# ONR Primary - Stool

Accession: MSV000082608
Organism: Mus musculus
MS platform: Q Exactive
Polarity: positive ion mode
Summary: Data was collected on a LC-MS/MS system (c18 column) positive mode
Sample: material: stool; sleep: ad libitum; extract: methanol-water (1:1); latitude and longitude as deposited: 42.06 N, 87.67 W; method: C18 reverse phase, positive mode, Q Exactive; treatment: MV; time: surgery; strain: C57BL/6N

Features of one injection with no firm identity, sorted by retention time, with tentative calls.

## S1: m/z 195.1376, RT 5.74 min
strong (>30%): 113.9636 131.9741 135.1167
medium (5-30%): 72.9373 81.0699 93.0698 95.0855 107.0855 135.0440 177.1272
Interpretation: Likely formula C12H18O2 ([M+H]+, ion C12H19O2+). Much of the strong signal is not assigned to this ion.

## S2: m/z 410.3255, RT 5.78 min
strong (>30%): 95.0853 [C7H11+] 107.0854 [C8H11+] 109.1012 [C8H13+] 121.1009 [C9H13+] 149.1327 [C11H17+] 238.2525 [C16H32N+] 338.2551 356.2663 357.2728 374.2792
Interpretation: Composition C24H44NO4+; not identified further. Estimated probability 1.00.

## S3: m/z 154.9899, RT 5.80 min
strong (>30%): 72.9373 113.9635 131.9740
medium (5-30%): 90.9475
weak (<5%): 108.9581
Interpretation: Likely inorganic or metal-containing ion. Estimated probability 0.80.

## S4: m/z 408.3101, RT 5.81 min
strong (>30%): 337.2520 [C24H33O+ (H9NO3 lost)] 355.2627 [C24H35O2+ (2 H2O + NH3 lost)] 373.2733 [C24H37O3+ (H2O + NH3 lost)]
medium (5-30%): 107.0854 [C8H11+] 147.1166 [C11H15+] 159.1164 [C12H15+] 213.1634 [C16H21+] 319.2418 [C24H31+ (H11NO4 lost)] 356.2668 408.3082 [C24H42NO4+ (precursor)]
Interpretation: Tentatively 7alpha-hydroxy-3-oxo-5beta-cholan-24-oate, CC(CCC(=O)O)C1CCC2C3C(O)CC4CC(=O)CCC4(C)C3CCC12C or a related isomer (C24H38O4, [M+NH4]+). Estimated probability 0.68.
Ranked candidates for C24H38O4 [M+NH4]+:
- Apocholic acid, CC(CCC(=O)O)C1CCC2=C3CCC4CC(O)CCC4(C)C3CC(O)C21C, p=0.30
- 7alpha-hydroxy-3-oxo-5beta-cholan-24-oate, CC(CCC(=O)O)C1CCC2C3C(O)CC4CC(=O)CCC4(C)C3CCC12C, p=0.12
- something else, p=0.58

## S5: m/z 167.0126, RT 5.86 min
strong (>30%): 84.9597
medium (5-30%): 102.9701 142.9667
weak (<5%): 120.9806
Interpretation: Likely inorganic or metal-containing ion. Estimated probability 0.80.

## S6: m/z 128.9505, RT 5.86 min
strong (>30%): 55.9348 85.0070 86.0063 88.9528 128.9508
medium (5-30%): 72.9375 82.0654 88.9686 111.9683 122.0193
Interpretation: Likely inorganic or metal-containing ion. Estimated probability 0.80.

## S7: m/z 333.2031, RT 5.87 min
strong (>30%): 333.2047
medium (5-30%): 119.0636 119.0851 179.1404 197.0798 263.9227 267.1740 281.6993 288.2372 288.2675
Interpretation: Tentative composition C18H30NaO4+. A better scan would help confirm this.

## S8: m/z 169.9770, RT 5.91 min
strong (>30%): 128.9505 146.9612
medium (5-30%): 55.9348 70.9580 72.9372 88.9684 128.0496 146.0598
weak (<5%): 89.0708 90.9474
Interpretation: Likely inorganic or metal-containing ion. Estimated probability 0.80.

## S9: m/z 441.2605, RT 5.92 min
strong (>30%): 98.9840 [H4O4P+] 155.0102 [C3H8O5P+]
medium (5-30%): 57.0337 [C3H5O+] 83.0856 [C6H11+] 95.0855 [C7H11+] 97.1011 [C7H13+] 149.0959 [C10H13O+] 173.0210 [C3H10O6P+] 187.1479 [C14H19+] 229.0465 [C6H14O7P+]
Interpretation: Tentatively the lipid LPG O-14:1 (C20H41O8P, [M+H]+). Estimated probability 0.62.

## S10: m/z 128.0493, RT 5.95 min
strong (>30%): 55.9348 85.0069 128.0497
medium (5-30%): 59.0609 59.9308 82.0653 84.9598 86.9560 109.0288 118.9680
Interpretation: Composition C9H6N+; not identified further. This ion alone may not settle the call.

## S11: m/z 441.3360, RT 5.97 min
strong (>30%): 95.0856 [C7H11+] 98.9839 155.0102
medium (5-30%): 107.0855 [C8H11+] 109.1008 [C8H13+] 121.1006 [C9H13+] 133.1012 [C10H13+] 149.0962 [C10H13O+] 177.1641 [C13H21+] 187.1479 [C14H19+]
Interpretation: Likely formula C29H44O3 ([M+H]+, ion C29H45O3+). A better scan would help confirm this. Estimated probability 0.77.

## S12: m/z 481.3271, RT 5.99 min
strong (>30%): 104.1068 121.1008 [C9H13+] 481.3293 [C29H46NaO4+ (precursor)]
medium (5-30%): 67.0546 [C5H7+] 81.0701 [C6H9+] 95.0858 [C7H11+] 109.1015 [C8H13+] 139.1116 [C9H15O+] 203.1282 [C10H19O4+] 279.2331
Interpretation: Tentative composition C29H46NaO4+. This ion alone may not settle the call. Estimated probability 0.65.

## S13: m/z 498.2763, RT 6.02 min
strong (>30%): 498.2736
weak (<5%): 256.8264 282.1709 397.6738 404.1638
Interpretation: Composition C26H41N3NaO3S+; not identified further. This ion alone may not settle the call.

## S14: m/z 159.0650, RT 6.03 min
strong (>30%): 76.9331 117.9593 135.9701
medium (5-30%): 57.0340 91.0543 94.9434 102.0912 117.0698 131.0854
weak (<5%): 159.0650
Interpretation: Likely inorganic or metal-containing ion. A better scan would help confirm this. Estimated probability 0.78.

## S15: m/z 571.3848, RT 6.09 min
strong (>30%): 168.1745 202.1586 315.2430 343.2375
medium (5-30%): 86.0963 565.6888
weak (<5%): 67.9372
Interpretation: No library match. Ranked ion formulas (unconfirmed): C32H51N4O5+ (score 0.17, explains 88%). Fragments with one fitting formula: 168.1745 C11H22N+, 86.0963 C5H12N+.
